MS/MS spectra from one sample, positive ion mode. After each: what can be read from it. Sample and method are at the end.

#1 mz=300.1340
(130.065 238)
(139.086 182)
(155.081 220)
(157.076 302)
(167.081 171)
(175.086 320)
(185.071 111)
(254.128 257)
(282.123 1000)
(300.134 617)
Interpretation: [M+H]+ of C16H17N3O3; a weak lead is O=C1C2CC3(O)c4ccccc4NC3N2C(=O)C2CCCN12 or something close to it. Confidence 0.52. RT 3.4 min.
Peak formulas, by exact mass: 130.065 = C9H8N+ (loss of C7H10N2O3) | 139.086 = C7H11N2O+ (loss of C9H7NO2) | 155.081 = C7H11N2O2+ (loss of C9H7NO) | 157.076 = C10H9N2+ (loss of C6H9NO3) | 167.081 = C8H11N2O2+ (loss of C8H7NO) | 175.086 = C10H11N2O+ (loss of C6H7NO2) | 185.071 = C11H9N2O+ (loss of C5H9NO2) | 254.128 = C15H16N3O+ (loss of CH2O2) | 282.123 = C16H16N3O2+ (loss of H2O) | 300.134 = C16H18N3O3+ (precursor)
Possible structures for C16H17N3O3 [M+H]+ (probability): 52% O=C1C2CC3(O)c4ccccc4NC3N2C(=O)C2CCCN12 | 48% something else

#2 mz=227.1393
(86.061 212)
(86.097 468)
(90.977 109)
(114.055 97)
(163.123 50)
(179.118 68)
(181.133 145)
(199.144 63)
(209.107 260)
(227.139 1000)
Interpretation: [M+H]+ of C11H18N2O3; a weak lead is cyclo(L-Leu-L-4-Hyp), CC(C)CC1NC(=O)C2CC(O)CN2C1=O or something close to it. Class: Carboxylic acids and derivatives. Confidence 0.53. RT 3.4 min.
Peak formulas, by exact mass: 86.061 = C4H8NO+ (loss of C7H11NO2) | 86.097 = C5H12N+ (loss of C6H7NO3) | 114.055 = C5H8NO2+ (loss of C6H11NO) | 163.123 = C10H15N2+ (loss of CH2O2 + H2O) | 179.118 = C10H15N2O+ (loss of CH4O2) | 181.133 = C10H17N2O+ (loss of CH2O2) | 199.144 = C10H19N2O2+ (loss of CO) | 227.139 = C11H19N2O3+ (precursor)

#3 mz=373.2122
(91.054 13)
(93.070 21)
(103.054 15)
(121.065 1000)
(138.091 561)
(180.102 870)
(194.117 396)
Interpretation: Tentative formulas, best first: C21H29N2O4+ 0.81. Top candidate: [M+H]+ of C21H28N2O4. Under C21H29N2O4+: assigned ions: 194.117 C11H16NO2+, 180.102 C10H14NO2+, 138.091 C8H12NO+, 121.065 C8H9O+. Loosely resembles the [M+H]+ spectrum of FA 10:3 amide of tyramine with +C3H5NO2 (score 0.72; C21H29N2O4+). RT 3.4 min.

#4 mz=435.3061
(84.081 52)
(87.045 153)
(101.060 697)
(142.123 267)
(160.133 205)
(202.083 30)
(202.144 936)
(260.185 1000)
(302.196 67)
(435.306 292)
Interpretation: Tentative formulas, best first: C21H43N2O7+ 0.77. Under C21H43N2O7+: fragments: 302.196 C15H28NO5+, 260.185 C13H26NO4+, 202.144 C10H20NO3+, 160.133 C8H18NO2+, 142.123 C8H16NO+, 101.060 C5H9O2+, 87.045 C4H7O2+, 84.081 C5H10N+. RT 3.5 min.

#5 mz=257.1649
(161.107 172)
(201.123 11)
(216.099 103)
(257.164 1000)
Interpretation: Best ion formula, uncertain: C16H21N2O+. Confidence 0.89. RT 3.5 min.
Peak formulas, by exact mass: 161.107 = C10H13N2+ (loss of C6H8O) | 257.164 = C16H21N2O+ (precursor)

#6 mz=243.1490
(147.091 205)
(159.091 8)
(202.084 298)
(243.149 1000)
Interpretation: Ion C15H19N2O+, likely [M+H]+ of C15H18N2O; structure open. RT 3.5 min.

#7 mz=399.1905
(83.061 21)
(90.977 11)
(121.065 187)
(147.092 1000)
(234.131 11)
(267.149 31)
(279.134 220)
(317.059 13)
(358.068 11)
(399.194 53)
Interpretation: Best ion formula, uncertain: C20H28N2NaO5+. This ion alone may not settle the call. Confidence 0.54. RT 3.6 min.
Peak formulas, by exact mass: 121.065 = C8H9O+ | 147.092 = C9H11N2+ | 279.134 = C14H19N2O4+ (loss of C6H9NaO) | 399.194 = C20H28N2NaO5+ (precursor)

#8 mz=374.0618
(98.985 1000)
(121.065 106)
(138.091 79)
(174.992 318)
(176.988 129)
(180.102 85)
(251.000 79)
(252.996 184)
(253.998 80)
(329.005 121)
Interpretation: Losses from the precursor: C2H7N to 329.005. Low-mass fragments fit 121.065 C8H9O+. RT 3.6 min.

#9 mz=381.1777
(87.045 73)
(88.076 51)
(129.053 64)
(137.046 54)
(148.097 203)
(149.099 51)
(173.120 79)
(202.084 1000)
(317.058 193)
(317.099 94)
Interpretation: Best ion formula, uncertain: C20H26N2NaO4+. Confidence 0.76. RT 3.6 min.
Peak formulas, by exact mass: 87.045 = C4H7O2+ | 88.076 = C4H10NO+ | 129.053 = C4H10NaO3+ | 148.097 = C6H14NO3+ | 202.084 = C10H13NNaO2+ (loss of C10H13NO2)

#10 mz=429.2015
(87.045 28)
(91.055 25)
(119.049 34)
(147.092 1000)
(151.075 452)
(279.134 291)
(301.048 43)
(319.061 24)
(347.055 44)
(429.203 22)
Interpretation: Tentative formulas, best first: C23H29N2O6+ 0.67. Top candidate: [M+H]+ of C23H28N2O6. Under C23H29N2O6+: assigned ions: 279.134 C14H19N2O4+, 151.075 C9H11O2+, 147.092 C9H11N2+. RT 3.6 min.

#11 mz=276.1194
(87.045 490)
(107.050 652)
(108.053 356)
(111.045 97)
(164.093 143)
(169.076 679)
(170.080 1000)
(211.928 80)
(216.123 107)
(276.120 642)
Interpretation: Low-mass fragments fit 111.045 C6H7O2+, 107.050 C7H7O+, 87.045 C4H7O2+. RT 3.7 min.

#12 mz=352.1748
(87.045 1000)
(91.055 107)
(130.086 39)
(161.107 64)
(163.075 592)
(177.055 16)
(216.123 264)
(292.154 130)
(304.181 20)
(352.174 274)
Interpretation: Ion C18H26NO6+, likely [M+H]+ of C18H25NO6; structure open. Confidence 0.76. RT 3.7 min.
Peak formulas, by exact mass: 87.045 = C4H7O2+ | 91.055 = C7H7+ | 163.075 = C10H11O2+ (loss of C8H15NO4) | 216.123 = C10H18NO4+ (loss of C8H8O2) | 292.154 = C16H22NO4+ (loss of C2H4O2) | 352.174 = C18H26NO6+ (precursor)
Possible structures for C18H25NO6 [M+H]+ (probability): 21% CC(=O)OCCN(CCOC(C)=O)CCOC(=O)Cc1ccccc1 (in silico) | 79% something else

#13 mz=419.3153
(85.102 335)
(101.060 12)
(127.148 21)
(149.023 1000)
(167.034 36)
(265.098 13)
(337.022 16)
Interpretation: Ion C26H43O4+, likely [M+H]+ of C26H42O4; structure open. Class: Benzene and substituted derivatives. Confidence 0.99. RT 3.8 min.
Peak formulas, by exact mass: 85.102 = C6H13+ | 149.023 = C8H5O3+
Possible structures for C26H42O4 [M+H]+ (probability): 30% Diisononyl phthalate, CC(C)CCCCCCOC(=O)c1ccccc1C(=O)OCCCCCCC(C)C | 6% Bis(3,5,5-trimethylhexyl) phthalate, CC(CCOC(=O)c1ccccc1C(=O)OCCC(C)CC(C)(C)C)CC(C)(C)C | 5% Dinonyl phthalate, CCCCCCCCCOC(=O)c1ccccc1C(=O)OCCCCCCCCC | 59% something else

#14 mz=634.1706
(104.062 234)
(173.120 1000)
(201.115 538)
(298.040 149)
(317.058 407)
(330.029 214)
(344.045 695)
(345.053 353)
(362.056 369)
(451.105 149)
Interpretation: Unknown. RT 3.8 min.

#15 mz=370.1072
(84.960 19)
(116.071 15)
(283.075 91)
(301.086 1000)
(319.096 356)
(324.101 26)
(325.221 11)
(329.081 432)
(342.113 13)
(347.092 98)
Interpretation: Tentative formulas, best first: C23H16NO4+ 0.85. Under C23H16NO4+: main product ions: 329.081 C21H13O4+, 301.086 C20H13O3+, 283.075 C20H11O2+. RT 3.8 min.

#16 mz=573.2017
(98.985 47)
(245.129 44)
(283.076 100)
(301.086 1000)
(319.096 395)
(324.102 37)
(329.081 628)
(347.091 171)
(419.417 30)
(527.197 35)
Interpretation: Tentative formulas, best first: C35H29N2O6+ 0.42. RT 3.9 min.

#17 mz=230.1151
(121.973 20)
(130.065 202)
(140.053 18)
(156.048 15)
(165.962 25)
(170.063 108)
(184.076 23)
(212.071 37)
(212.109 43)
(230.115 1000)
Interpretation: The ion is C12H17NNaO2+. This ion alone may not settle the call. RT 3.9 min.

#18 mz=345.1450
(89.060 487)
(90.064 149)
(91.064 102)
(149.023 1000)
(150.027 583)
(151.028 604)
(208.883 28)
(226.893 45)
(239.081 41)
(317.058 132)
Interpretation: Best ion formula, uncertain: C18H21N2O5+. Confidence 0.61. RT 3.9 min.
Peak formulas, by exact mass: 149.023 = C8H5O3+ (loss of C10H16N2O2) | 239.081 = C14H11N2O2+ (loss of C4H10O3)

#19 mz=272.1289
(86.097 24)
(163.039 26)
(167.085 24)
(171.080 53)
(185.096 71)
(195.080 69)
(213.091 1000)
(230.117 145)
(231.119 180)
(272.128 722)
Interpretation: Best ion formula, uncertain: C16H18NO3+. A better scan would help confirm this. Confidence 0.87. RT 3.9 min.
Peak formulas, by exact mass: 171.080 = C12H11O+ (loss of C4H7NO2) | 185.096 = C13H13O+ (loss of C3H5NO2) | 195.080 = C14H11O+ (loss of C2H7NO2) | 213.091 = C14H13O2+ (loss of C2H5NO) | 230.117 = C14H16NO2+ (loss of C2H2O) | 272.128 = C16H18NO3+ (precursor)

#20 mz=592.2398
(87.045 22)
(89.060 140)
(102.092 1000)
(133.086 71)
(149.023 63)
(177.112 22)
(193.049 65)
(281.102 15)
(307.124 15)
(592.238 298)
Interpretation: Best ion formula, uncertain: C29H38NO12+. Confidence 0.50. RT 4.0 min.
Peak formulas, by exact mass: 89.060 = C4H9O2+ | 102.092 = C5H12NO+ | 133.086 = C6H13O3+ | 149.023 = C8H5O3+ | 193.049 = C10H9O4+ | 592.238 = C29H38NO12+ (precursor)

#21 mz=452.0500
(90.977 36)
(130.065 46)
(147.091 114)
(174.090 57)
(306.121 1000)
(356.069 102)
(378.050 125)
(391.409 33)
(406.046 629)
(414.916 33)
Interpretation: Losses from the precursor: CH2O2 to 406.046, C2H2O3 to 378.050. Low-mass fragments fit 147.091 C9H11N2+. RT 4.0 min.

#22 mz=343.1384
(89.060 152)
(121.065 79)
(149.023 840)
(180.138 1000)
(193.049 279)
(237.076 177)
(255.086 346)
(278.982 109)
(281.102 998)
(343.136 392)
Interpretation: The ion is C16H23O8+. This ion alone may not settle the call. Confidence 0.96. RT 4.1 min.
Peak formulas, by exact mass: 89.060 = C4H9O2+ | 121.065 = C8H9O+ | 149.023 = C8H5O3+ (loss of C8H18O5) | 193.049 = C10H9O4+ (loss of C6H14O4) | 237.076 = C12H13O5+ (loss of C4H10O3) | 255.086 = C12H15O6+ (loss of C4H8O2) | 281.102 = C14H17O6+ (loss of C2H6O2) | 343.136 = C16H23O8+ (precursor)

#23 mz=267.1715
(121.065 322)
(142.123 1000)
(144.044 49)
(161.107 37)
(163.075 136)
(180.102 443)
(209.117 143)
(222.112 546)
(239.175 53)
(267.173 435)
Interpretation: Best ion formula, uncertain: C14H23N2O3+. This spectrum alone may not be enough to confirm it. Confidence 0.62. RT 4.1 min.
Peak formulas, by exact mass: 121.065 = C8H9O+ (loss of C6H14N2O2) | 142.123 = C8H16NO+ (loss of C6H7NO2) | 144.044 = C9H6NO+ (loss of C5H17NO2) | 163.075 = C10H11O2+ (loss of C4H12N2O) | 180.102 = C10H14NO2+ (loss of C4H9NO) | 209.117 = C12H17O3+ (loss of C2H6N2) | 222.112 = C12H16NO3+ (loss of C2H7N) | 239.175 = C13H23N2O2+ (loss of CO) | 267.173 = C14H23N2O3+ (precursor)

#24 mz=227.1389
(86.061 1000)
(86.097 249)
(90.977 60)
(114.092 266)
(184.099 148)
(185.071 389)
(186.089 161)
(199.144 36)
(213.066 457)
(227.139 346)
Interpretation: Ion C11H19N2O3+, likely [M+H]+ of C11H18N2O3; structure open. Class: Carboxylic acids and derivatives. Confidence 0.89. RT 4.1 min.
Peak formulas, by exact mass: 86.061 = C4H8NO+ (loss of C7H11NO2) | 86.097 = C5H12N+ (loss of C6H7NO3) | 114.092 = C6H12NO+ (loss of C5H7NO2) | 227.139 = C11H19N2O3+ (precursor)

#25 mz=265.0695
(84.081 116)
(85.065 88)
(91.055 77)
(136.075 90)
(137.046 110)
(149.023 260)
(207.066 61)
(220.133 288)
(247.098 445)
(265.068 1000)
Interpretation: The ion is C12H10N4NaO2+. This ion alone may not settle the call. RT 4.1 min.

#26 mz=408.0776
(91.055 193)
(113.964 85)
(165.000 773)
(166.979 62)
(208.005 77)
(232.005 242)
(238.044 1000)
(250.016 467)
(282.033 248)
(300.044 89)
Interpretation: Probably not a sample metabolite as such: iron adduct ion, FeC14H26NO7S+. Confidence 0.59. RT 4.2 min.

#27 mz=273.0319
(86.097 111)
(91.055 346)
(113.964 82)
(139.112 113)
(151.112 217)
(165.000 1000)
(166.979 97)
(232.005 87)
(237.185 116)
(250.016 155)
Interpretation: Probably not a sample metabolite as such: iron adduct ion, FeC12H13N2O2+. Confidence 0.80. RT 4.2 min.

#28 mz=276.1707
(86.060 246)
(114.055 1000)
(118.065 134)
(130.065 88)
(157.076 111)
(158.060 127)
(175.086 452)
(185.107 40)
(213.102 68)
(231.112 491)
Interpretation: Best ion formula, uncertain: C15H22N3O2+. Confidence 0.51. RT 4.2 min.
Peak formulas, by exact mass: 86.060 = C4H8NO+ (loss of C11H14N2O) | 114.055 = C5H8NO2+ (loss of C10H14N2) | 118.065 = C8H8N+ (loss of C7H14N2O2) | 130.065 = C9H8N+ (loss of C6H14N2O2) | 157.076 = C10H9N2+ (loss of C5H13NO2) | 158.060 = C10H8NO+ (loss of C5H14N2O) | 175.086 = C10H11N2O+ (loss of C5H11NO) | 185.107 = C12H13N2+ (loss of C3H9NO2) | 213.102 = C13H13N2O+ (loss of C2H9NO) | 231.112 = C13H15N2O2+ (loss of C2H7N)

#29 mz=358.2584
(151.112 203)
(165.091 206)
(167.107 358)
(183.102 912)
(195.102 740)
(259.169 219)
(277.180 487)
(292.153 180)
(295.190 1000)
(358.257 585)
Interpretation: Best ion formula, uncertain: C19H36NO5+. Confidence 0.82. RT 4.3 min.
Peak formulas, by exact mass: 151.112 = C10H15O+ | 165.091 = C10H13O2+ (loss of C9H23NO3) | 167.107 = C10H15O2+ (loss of C9H21NO3) | 183.102 = C10H15O3+ (loss of C9H21NO2) | 195.102 = C11H15O3+ (loss of C8H21NO2) | 259.169 = C17H23O2+ (loss of C2H13NO3) | 277.180 = C17H25O3+ (loss of C2H11NO2) | 295.190 = C17H27O4+ (loss of C2H9NO) | 358.257 = C19H36NO5+ (precursor)

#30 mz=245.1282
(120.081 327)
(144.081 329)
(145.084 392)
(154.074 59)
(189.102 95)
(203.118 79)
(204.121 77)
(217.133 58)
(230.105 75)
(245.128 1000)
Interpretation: The ion is C14H17N2O2+. Class: Carboxylic acids and derivatives. Confidence 1.00. RT 4.4 min.
Peak formulas, by exact mass: 120.081 = C8H10N+ (loss of C6H7NO2) | 144.081 = C10H10N+ (loss of C4H7NO2) | 154.074 = C7H10N2O2+• | 189.102 = C11H13N2O+ (loss of C3H4O) | 203.118 = C12H15N2O+ (loss of C2H2O) | 217.133 = C13H17N2O+ (loss of CO) | 230.105 = C13H14N2O2+• | 245.128 = C14H17N2O2+ (precursor)

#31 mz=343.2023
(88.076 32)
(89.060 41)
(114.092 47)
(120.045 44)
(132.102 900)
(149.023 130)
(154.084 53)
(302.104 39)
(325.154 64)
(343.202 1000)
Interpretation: Low-mass fragments fit 114.092 C6H12NO+. Tentative formulas, best first: C20H27N2O3+ 0.25. RT 4.5 min.

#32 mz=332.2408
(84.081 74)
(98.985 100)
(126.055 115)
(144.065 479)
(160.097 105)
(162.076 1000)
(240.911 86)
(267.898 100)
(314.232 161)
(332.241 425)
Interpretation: Low-mass fragments fit 126.055 C6H8NO2+, 84.081 C5H10N+. RT 4.5 min.

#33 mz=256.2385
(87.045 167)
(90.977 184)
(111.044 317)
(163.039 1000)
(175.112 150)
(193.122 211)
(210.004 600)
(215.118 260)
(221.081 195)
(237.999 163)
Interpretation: Not annotated. RT 4.5 min.

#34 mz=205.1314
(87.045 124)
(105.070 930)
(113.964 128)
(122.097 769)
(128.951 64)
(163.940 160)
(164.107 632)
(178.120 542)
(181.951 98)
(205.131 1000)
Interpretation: Reads as inorganic or metal-containing ion. A better scan would help confirm this. Confidence 0.78. RT 4.5 min.

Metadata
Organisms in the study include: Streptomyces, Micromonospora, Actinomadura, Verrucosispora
Mass spectrometer: Q Exactive
Study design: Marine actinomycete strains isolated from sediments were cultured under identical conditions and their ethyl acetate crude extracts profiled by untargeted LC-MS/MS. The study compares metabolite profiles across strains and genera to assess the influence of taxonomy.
Run details: time: 7 days; material: bacterial culture crude extract; strain: PTE-020; extract: ethyl acetate; method: Q Exactive, C18, positive mode; medium: medium A1
Dataset: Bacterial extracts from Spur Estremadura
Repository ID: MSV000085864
